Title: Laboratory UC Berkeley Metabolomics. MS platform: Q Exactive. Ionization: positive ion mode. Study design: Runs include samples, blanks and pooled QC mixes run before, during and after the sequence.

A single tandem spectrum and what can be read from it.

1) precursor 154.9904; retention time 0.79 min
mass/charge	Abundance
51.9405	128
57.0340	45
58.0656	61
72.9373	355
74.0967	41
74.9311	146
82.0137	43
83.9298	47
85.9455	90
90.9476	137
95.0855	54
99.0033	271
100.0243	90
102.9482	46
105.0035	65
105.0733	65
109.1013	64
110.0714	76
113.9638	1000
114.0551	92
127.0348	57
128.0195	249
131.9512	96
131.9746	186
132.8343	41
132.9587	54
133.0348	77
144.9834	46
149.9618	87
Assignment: Probably not a sample metabolite as such: iron adduct ion, FeC4H7N2O+.
